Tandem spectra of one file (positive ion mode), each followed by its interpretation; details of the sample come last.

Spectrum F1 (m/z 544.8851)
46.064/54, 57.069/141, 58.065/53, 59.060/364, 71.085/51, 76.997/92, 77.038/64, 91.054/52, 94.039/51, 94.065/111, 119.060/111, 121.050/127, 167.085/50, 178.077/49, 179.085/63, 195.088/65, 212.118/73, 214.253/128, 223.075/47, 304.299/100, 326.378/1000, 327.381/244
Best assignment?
Small ions: 121.050 C5H5N4+, 94.065 C6H8N+, 91.054 C7H7+, 71.085 C5H11+. Retention time: 20.8 min.

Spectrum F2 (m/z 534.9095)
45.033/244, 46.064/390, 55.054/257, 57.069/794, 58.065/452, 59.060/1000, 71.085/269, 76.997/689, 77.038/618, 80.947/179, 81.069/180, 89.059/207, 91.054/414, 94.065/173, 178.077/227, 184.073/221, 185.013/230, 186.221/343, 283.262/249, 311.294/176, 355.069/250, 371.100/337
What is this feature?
Small ions: 94.065 C6H8N+, 91.054 C7H7+, 81.069 C6H9+. Retention time: 20.8 min.

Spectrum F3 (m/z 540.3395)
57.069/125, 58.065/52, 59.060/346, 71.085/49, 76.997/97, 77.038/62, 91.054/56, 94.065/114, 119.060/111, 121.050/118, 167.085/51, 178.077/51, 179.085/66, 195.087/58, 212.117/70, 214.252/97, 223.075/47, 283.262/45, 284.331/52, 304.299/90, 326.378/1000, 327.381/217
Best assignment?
Small ions: 94.065 C6H8N+, 91.054 C7H7+, 58.065 C3H8N+. Retention time: 20.7 min.

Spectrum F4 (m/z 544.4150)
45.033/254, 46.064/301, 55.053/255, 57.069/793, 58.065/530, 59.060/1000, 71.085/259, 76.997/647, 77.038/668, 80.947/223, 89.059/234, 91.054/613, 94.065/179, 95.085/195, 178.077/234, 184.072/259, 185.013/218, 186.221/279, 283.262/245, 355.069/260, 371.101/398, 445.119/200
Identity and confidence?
Small ions: 94.065 C6H8N+, 91.054 C7H7+. Retention time: 20.5 min.

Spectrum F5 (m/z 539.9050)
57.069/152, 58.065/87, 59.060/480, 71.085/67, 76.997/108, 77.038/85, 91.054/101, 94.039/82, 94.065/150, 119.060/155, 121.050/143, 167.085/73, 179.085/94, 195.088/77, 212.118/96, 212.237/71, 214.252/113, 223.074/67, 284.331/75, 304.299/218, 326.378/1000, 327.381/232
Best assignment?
Small ions: 94.065 C6H8N+, 91.054 C7H7+, 58.065 C3H8N+. Retention time: 20.5 min.

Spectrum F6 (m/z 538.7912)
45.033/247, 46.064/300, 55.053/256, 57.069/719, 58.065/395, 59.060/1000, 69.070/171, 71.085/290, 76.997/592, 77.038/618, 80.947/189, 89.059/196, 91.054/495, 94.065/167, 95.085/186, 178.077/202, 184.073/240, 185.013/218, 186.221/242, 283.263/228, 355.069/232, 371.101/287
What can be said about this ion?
Small ions: 94.065 C6H8N+, 91.054 C7H7+, 69.070 C5H9+, 58.065 C3H8N+. Retention time: 20.6 min.

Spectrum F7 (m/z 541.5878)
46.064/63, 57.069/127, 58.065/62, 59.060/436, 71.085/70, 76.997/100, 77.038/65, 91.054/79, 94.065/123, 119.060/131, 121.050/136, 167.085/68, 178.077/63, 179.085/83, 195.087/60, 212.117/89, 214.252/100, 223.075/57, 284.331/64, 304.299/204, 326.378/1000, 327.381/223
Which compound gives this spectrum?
Small ions: 94.065 C6H8N+, 71.085 C5H11+, 58.065 C3H8N+. Retention time: 20.6 min.

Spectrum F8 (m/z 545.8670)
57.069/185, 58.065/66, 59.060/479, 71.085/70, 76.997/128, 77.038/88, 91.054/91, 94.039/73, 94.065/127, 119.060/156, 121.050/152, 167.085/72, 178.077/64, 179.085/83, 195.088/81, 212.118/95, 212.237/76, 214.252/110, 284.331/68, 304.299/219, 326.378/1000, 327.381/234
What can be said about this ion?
Small ions: 94.065 C6H8N+, 91.054 C7H7+, 71.085 C5H11+, 58.065 C3H8N+. Retention time: 20.6 min.

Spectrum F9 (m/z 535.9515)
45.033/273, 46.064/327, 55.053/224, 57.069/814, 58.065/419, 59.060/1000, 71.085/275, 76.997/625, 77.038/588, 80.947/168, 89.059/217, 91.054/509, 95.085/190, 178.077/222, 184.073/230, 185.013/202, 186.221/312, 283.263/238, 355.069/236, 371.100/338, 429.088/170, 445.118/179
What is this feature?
Small ions: 91.054 C7H7+, 71.085 C5H11+. Retention time: 20.6 min.

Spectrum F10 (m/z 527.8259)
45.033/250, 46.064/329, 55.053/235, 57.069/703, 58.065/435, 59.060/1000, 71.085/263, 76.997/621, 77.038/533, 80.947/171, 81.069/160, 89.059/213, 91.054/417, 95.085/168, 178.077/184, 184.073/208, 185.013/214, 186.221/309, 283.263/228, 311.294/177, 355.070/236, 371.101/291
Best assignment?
Small ions: 91.054 C7H7+, 58.065 C3H8N+. Retention time: 20.7 min.

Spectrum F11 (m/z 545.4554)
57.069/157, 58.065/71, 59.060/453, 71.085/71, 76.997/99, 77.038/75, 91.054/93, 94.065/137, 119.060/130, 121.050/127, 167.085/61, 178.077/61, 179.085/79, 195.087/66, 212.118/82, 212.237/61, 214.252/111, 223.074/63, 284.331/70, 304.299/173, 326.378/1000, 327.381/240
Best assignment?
Small ions: 94.065 C6H8N+, 91.054 C7H7+, 71.085 C5H11+. Retention time: 20.6 min.

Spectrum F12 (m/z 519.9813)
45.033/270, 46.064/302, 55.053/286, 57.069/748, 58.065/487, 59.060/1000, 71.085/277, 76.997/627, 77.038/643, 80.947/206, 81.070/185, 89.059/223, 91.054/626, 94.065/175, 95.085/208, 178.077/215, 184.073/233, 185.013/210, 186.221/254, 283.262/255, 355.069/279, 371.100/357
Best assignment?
Small ions: 94.065 C6H8N+, 91.054 C7H7+, 81.070 C6H9+. Retention time: 20.5 min.

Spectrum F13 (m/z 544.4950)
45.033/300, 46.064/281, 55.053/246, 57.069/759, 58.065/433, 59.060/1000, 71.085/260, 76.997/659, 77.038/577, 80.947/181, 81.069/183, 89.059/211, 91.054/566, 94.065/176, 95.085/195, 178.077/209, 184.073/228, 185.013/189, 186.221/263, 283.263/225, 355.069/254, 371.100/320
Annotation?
Small ions: 94.065 C6H8N+, 91.054 C7H7+. Retention time: 20.6 min.

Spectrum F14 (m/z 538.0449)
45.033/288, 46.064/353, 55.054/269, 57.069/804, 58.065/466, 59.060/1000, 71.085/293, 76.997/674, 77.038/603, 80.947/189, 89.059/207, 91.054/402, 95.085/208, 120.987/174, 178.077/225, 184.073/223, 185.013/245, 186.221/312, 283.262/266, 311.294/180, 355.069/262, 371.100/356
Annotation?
Small ions: 91.054 C7H7+, 71.085 C5H11+, 58.065 C3H8N+. Retention time: 20.8 min.

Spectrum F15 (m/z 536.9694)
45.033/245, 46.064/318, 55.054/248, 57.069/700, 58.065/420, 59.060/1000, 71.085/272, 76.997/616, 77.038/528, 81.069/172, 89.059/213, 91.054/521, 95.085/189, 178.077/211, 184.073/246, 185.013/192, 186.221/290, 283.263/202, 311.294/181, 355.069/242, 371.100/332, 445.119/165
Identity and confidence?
Small ions: 91.054 C7H7+, 71.085 C5H11+. Retention time: 20.6 min.

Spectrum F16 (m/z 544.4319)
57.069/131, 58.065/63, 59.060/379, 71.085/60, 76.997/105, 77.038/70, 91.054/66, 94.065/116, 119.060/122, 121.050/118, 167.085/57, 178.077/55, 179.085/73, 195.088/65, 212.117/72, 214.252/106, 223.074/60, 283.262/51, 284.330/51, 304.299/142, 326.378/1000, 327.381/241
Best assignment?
Small ions: 94.065 C6H8N+, 91.054 C7H7+. Retention time: 20.6 min.

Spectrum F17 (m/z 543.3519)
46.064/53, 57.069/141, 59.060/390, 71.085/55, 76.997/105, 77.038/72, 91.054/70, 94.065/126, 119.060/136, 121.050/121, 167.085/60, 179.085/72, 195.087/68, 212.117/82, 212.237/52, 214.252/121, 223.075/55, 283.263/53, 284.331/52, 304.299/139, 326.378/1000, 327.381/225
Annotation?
Tentative composition C29H51O9+. The call may need more than this one scan. Some main peaks are unassigned, so the spectrum may be mixed. Retention time: 20.6 min.

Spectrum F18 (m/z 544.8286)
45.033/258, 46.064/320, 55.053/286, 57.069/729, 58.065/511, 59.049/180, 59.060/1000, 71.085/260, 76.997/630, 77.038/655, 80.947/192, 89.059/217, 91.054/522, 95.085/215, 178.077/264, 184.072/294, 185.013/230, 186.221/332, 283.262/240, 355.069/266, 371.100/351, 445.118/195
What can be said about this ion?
Small ions: 91.054 C7H7+. Retention time: 20.6 min.

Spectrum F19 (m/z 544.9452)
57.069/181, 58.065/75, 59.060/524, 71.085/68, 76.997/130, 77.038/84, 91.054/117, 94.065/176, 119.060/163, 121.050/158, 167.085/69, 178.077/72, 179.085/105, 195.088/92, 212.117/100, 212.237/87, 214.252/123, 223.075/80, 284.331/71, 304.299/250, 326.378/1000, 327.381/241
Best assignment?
Small ions: 94.065 C6H8N+, 91.054 C7H7+, 71.085 C5H11+. Retention time: 20.5 min.

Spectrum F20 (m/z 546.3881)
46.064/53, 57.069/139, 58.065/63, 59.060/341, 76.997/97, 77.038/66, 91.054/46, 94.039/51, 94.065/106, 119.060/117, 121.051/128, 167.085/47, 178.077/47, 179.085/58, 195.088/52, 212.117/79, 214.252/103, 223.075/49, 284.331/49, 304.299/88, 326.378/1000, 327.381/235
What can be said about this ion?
Small ions: 121.051 C5H5N4+, 94.065 C6H8N+. Retention time: 20.8 min.

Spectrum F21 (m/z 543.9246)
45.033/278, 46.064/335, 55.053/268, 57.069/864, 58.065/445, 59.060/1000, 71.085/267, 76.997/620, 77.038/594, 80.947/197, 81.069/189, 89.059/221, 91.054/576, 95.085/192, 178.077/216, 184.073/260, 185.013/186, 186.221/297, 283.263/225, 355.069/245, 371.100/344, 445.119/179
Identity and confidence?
Small ions: 91.054 C7H7+, 71.085 C5H11+. Retention time: 20.6 min.

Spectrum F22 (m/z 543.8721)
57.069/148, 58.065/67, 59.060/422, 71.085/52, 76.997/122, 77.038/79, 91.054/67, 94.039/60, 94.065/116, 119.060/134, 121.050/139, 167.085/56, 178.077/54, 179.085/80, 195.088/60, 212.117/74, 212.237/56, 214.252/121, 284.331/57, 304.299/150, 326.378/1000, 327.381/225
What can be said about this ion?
Small ions: 94.065 C6H8N+, 91.054 C7H7+. Retention time: 20.6 min.

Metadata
Species named by the depositors: Water
Material: river water passive sampler extract
Method: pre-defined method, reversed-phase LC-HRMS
